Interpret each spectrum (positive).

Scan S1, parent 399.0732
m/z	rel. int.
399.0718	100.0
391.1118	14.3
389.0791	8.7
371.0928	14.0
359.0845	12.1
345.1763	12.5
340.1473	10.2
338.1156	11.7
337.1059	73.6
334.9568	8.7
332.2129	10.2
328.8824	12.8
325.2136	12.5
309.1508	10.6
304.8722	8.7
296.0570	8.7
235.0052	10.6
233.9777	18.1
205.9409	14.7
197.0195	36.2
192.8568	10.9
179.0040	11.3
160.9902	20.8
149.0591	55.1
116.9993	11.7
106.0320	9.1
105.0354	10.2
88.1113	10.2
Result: By mass alone: 88.1113 C5H14N+. Formula: undetermined. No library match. RT 1.5 min.

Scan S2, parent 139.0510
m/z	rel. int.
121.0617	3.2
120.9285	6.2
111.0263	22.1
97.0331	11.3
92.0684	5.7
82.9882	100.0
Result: Ion formula probably C6H7N2O2+. Some main peaks are unassigned, so the spectrum may be mixed. RT 2.8 min.

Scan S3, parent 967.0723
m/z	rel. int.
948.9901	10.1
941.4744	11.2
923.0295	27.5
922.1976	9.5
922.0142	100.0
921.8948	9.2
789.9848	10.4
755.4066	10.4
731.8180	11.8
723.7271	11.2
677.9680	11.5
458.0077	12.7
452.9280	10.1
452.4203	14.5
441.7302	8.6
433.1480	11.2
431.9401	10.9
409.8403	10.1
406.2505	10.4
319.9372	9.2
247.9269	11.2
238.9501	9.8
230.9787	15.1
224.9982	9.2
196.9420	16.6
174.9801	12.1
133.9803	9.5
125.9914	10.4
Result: Precursor loses C2H7N to 922.0142. Formula: undetermined. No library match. RT 2.1 min.

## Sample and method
Mass spectrometer: maXis
Run details: run type: blank
Data set: CMI - UVA Fecal Metabolomics 10.11.2018
Tags: CMI, GNPS, Fecal, Metabolomics
